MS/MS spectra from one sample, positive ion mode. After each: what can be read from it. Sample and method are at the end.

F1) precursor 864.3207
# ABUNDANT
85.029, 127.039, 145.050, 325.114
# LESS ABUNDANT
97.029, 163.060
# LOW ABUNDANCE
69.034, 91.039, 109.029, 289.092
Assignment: No annotation. Elutes at 0.7 min.

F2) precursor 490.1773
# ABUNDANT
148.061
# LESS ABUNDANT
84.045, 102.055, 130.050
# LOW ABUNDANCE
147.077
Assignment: Reads as magnesium adduct ion (MgC17H30N4O11+). Elutes at 0.7 min.

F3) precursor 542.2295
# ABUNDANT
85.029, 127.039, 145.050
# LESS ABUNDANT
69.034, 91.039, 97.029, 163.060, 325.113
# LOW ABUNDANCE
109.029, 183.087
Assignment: Tentative composition C18H40NO17+. Another ion of the same compound would help confirm this. Elutes at 0.7 min.
Peak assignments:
- 69.034 C4H5O+
- 85.029 C4H5O2+
- 91.039 C3H7O3+
- 97.029 C5H5O2+
- 109.029 C6H5O2+
- 127.039 C6H7O3+
- 145.050 C6H9O4+
- 163.060 C6H11O5+
- 183.087 C6H15O6+

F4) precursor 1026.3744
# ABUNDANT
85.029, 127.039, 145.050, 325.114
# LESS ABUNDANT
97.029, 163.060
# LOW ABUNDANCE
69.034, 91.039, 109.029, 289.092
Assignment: Unassigned. Elutes at 0.7 min.

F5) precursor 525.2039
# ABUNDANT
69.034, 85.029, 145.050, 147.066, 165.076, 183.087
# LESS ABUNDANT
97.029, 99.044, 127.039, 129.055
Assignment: Ion C18H37O17+, likely [M+H]+ of C18H36O17; structure open. Likely class: Fatty Acyls. Elutes at 0.7 min.
Peak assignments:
- 69.034 C4H5O+
- 85.029 C4H5O2+
- 97.029 C5H5O2+
- 99.044 C5H7O2+
- 127.039 C6H7O3+
- 129.055 C6H9O3+
- 145.050 C6H9O4+
- 147.066 C6H11O4+
- 165.076 C6H13O5+
- 183.087 C6H15O6+

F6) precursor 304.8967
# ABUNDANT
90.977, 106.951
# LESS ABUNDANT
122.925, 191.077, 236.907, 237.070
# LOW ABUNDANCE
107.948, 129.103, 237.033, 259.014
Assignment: Likely inorganic or metal-containing ion. Elutes at 0.6 min.

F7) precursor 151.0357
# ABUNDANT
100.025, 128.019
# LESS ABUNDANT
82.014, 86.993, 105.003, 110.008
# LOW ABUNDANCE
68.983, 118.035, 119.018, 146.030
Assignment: Reads as magnesium adduct ion (MgC5H7N2O2+). Elutes at 0.6 min.

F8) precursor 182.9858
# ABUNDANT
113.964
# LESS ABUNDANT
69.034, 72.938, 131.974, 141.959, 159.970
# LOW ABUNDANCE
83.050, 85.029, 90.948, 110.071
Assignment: Likely inorganic or metal-containing ion. Elutes at 0.6 min.

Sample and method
Mass spectrometer: Q Exactive
Method: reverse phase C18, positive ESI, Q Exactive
Material: Burger
Extract: methanol-water 1:1
Study: Burger ingredients common human diet
